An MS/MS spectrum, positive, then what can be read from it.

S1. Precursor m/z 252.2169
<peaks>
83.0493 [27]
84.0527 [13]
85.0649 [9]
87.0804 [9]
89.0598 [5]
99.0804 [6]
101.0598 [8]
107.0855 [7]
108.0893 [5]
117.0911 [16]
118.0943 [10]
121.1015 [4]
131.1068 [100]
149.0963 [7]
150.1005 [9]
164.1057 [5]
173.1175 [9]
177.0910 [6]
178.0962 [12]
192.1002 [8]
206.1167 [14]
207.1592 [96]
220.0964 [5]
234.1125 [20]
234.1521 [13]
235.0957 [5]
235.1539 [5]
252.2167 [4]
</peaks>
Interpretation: Best ion formula, uncertain: C12H30NO4+. Retention 289 s.
Assigned peaks: m/z 252.2167 C12H30NO4+ precursor | m/z 207.1592 C10H23O4+ (C2H7N lost) | m/z 131.1068 C7H15O2+ | m/z 121.1015 C9H13+ | m/z 117.0911 C6H13O2+ | m/z 107.0855 C8H11+ | m/z 101.0598 C5H9O2+ | m/z 99.0804 C6H11O+ | m/z 89.0598 C4H9O2+ | m/z 87.0804 C5H11O+ | m/z 85.0649 C5H9O+ | m/z 83.0493 C5H7O+

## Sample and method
Source given for the study: environmental samples
Instrument: Q Exactive
Study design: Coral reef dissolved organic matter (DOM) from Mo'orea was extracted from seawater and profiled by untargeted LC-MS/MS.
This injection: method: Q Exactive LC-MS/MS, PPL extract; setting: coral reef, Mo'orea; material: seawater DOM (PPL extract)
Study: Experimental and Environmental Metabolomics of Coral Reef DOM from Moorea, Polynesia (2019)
